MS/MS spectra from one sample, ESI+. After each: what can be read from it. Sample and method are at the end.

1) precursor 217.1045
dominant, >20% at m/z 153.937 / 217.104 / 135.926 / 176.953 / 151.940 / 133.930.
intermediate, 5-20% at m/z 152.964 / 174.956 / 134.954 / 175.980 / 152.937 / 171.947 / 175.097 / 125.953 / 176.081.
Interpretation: Reads as inorganic or metal-containing ion. A better scan would help confirm this. Estimated probability 0.77. RT 8.3 min.

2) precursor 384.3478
dominant, >20% at m/z 338.342 [C22H44NO+] / 69.070 [C5H9+] / 83.086 [C6H11+] / 57.070 [C4H9+] / 80.948 / 97.101 [C7H13+] / 95.086 [C7H11+] / 92.053 / 71.086 [C5H11+].
intermediate, 5-20% at m/z 111.117 [C8H15+] / 135.117 [C10H15+] / 81.070 [C6H9+] / 55.055 [C4H7+] / 109.101 [C8H13+] / 321.316 [C22H41O+] / 303.304 [C22H39+] / 123.117 [C9H15+] / 69.034 [C4H5O+] / 121.101 [C9H13+] / 216.990 / 193.000 / 97.065 [C6H9O+] / 85.101 [C6H13+] / 84.097 / 318.870 / 67.055 [C5H7+] / 85.109 / 52.071.
Interpretation: Likely formula C23H45NO3 ([M+H]+, ion C23H46NO3+). Estimated probability 0.90. RT 8.4 min.

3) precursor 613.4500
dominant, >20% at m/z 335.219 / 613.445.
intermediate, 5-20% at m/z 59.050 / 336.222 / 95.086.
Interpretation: Small ions: 95.086 C7H11+, 59.050 C3H7O+. RT 8.4 min.

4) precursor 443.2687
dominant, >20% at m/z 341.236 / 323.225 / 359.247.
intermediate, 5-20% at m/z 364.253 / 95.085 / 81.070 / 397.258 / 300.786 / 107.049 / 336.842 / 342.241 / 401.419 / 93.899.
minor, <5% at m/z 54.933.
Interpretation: Small ions: 107.049 C7H7O+, 95.085 C7H11+, 81.070 C6H9+. RT 8.4 min.

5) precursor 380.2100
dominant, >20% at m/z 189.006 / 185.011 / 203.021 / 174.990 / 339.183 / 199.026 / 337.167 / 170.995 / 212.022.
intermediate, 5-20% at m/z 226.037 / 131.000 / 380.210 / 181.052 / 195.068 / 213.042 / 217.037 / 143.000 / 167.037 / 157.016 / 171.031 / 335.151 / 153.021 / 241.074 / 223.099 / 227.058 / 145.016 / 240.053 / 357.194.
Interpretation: Reads as metal adduct ion. Estimated probability 0.87. RT 8.4 min.

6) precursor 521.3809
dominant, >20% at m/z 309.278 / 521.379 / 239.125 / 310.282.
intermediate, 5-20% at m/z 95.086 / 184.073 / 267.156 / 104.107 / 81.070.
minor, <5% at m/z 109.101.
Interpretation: Small ions: 104.107 C5H14NO+, 95.086 C7H11+, 81.070 C6H9+. RT 8.4 min.

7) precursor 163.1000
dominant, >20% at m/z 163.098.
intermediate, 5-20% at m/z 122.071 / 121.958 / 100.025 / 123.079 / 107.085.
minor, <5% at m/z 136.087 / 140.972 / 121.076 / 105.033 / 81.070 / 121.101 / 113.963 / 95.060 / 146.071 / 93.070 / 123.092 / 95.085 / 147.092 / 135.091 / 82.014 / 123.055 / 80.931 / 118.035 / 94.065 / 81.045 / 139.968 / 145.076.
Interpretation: Small ions: 121.101 C9H13+, 107.085 C8H11+, 95.085 C7H11+, 94.065 C6H8N+, 93.070 C7H9+, 81.045 C4H5N2+. RT 8.4 min.

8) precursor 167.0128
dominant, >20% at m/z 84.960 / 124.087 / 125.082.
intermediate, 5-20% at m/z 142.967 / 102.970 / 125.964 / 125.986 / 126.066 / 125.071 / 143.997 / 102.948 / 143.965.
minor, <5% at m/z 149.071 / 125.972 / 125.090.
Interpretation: Reads as inorganic or metal-containing ion. A better scan would help confirm this. Estimated probability 0.78. RT 8.4 min.

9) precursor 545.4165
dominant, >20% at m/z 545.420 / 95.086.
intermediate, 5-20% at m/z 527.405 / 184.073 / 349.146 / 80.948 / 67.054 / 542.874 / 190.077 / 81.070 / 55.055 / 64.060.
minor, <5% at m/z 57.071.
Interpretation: Precursor loses H2O to 527.405. Small ions: 95.086 C7H11+, 81.070 C6H9+, 67.054 C5H7+, 57.071 C4H9+, 55.055 C4H7+. RT 8.4 min.

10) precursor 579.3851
dominant, >20% at m/z 579.387 [precursor].
intermediate, 5-20% at m/z 81.070 [C6H9+] / 59.050 [C3H7O+] / 95.085 [C7H11+] / 71.086 [C5H11+] / 89.060 / 383.163 / 288.831 / 452.115 / 90.867 / 165.127 [C11H17O+] / 440.939 / 167.889 / 120.914.
minor, <5% at m/z 53.001 [C3HO+].
Interpretation: Ion formula probably C31H56NaO8+. RT 8.4 min.

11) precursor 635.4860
dominant, >20% at m/z 635.487 [precursor] / 59.050 [C3H7O+] / 339.250 [C18H36NaO4+].
intermediate, 5-20% at m/z 115.075 [C6H11O2+] / 101.060 [C5H9O2+] / 117.091 [C6H13O2+] / 89.060 / 401.241 / 586.826 / 197.937 / 246.283 / 517.870 / 111.044 [C6H7O2+] / 80.948.
Interpretation: Ion formula probably C36H68NaO7+. Estimated probability 0.53. RT 8.4 min.

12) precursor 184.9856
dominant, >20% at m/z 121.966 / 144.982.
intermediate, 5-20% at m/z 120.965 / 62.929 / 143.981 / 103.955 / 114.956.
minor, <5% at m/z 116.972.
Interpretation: Reads as inorganic or metal-containing ion. Estimated probability 0.80. RT 8.4 min.

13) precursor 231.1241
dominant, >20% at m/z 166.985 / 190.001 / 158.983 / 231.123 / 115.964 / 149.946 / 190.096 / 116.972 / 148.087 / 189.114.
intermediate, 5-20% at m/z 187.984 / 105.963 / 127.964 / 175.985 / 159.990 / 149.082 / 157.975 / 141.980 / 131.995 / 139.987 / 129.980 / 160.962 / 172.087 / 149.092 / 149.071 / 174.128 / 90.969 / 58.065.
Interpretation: Composition C12H15N4O+; not identified further. A better scan would help confirm this. Some main peaks are unassigned, so the spectrum may be mixed. RT 8.4 min.

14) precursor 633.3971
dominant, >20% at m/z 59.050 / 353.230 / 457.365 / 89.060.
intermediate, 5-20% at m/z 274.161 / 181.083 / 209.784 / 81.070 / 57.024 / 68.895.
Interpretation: Precursor loses C6H8O6 to 457.365. Small ions: 89.060 C4H9O2+, 81.070 C6H9+, 59.050 C3H7O+. Tentative formulas, best first: C34H58NaO9+ (score 0.43, explains 69%). RT 8.4 min.

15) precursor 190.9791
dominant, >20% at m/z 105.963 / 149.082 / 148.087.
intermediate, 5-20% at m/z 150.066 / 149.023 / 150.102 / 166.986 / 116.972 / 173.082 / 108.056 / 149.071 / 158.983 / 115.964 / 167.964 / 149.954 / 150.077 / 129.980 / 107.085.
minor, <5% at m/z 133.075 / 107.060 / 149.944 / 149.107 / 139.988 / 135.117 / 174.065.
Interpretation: Reads as inorganic or metal-containing ion. A better scan would help confirm this. Estimated probability 0.78. RT 8.5 min.

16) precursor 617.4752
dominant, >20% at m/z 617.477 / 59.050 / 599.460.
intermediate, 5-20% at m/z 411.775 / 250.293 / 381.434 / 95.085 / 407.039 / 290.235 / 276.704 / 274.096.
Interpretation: Small ions: 95.085 C7H11+, 59.050 C3H7O+. RT 8.5 min.

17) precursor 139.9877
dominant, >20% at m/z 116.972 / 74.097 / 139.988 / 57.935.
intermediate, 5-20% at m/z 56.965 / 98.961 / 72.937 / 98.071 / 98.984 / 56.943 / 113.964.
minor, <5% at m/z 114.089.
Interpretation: Reads as inorganic or metal-containing ion. A better scan would help confirm this. Estimated probability 0.78. RT 8.5 min.

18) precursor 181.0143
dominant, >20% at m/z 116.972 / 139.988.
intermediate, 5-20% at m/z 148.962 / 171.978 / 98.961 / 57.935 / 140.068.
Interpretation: Reads as inorganic or metal-containing ion. Estimated probability 0.80. RT 8.5 min.

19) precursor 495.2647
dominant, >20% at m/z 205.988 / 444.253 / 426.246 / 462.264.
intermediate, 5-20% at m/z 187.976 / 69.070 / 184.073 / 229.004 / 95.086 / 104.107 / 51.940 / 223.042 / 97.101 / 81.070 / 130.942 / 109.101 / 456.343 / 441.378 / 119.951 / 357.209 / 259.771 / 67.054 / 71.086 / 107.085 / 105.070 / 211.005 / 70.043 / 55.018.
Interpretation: Small ions: 109.101 C8H13+, 107.085 C8H11+, 105.070 C8H9+, 104.107 C5H14NO+, 97.101 C7H13+, 95.086 C7H11+, 81.070 C6H9+, 71.086 C5H11+, 69.070 C5H9+, 67.054 C5H7+, 55.018 C3H3O+. RT 8.5 min.

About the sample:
Species: Mus musculus
Instrument: Q Exactive
Preparation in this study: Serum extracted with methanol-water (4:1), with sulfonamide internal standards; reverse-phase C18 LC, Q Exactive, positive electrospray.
Strain: C57BL/6N
Extract: methanol-water (4:1)
Treatment: sleep deprivation
Material: serum
Method: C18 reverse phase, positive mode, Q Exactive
Dataset: ONR Primary - plasma
Accession: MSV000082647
